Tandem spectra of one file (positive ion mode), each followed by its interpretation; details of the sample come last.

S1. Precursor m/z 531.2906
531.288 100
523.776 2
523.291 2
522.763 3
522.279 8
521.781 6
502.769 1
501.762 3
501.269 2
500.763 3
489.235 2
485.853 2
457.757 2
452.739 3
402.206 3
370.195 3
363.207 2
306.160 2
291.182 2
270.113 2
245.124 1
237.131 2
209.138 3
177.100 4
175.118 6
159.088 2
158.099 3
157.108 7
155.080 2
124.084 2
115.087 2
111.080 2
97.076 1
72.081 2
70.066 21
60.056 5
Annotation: Fragments with one fitting formula: 115.087 C5H11N2O+, 97.076 C5H9N2+, 72.081 C4H10N+, 70.066 C4H8N+. Commonly read as 70.066 (proline immonium), though other structures fit. Observed at 58.3 min.

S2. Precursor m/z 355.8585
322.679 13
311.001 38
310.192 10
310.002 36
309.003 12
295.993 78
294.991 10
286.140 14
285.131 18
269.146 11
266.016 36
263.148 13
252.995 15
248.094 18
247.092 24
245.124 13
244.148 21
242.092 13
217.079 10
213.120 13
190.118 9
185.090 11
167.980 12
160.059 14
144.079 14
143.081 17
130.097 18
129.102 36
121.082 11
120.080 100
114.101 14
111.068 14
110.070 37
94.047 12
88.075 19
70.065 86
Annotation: Fragments with one fitting formula: 130.097 C5H12N3O+, 88.075 C4H10NO+, 70.065 C4H8N+. Commonly read as 70.065 (proline immonium), though other structures fit. Observed at 60.8 min.

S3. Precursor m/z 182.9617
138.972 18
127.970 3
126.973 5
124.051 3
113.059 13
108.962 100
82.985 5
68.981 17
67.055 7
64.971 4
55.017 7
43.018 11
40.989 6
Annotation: Likely inorganic or metal-containing ion. Confidence 0.80. Observed at 61.2 min.

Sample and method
Sample origin: Homo sapiens
Acquired on: 6545 Q-TOF LC/MS
Data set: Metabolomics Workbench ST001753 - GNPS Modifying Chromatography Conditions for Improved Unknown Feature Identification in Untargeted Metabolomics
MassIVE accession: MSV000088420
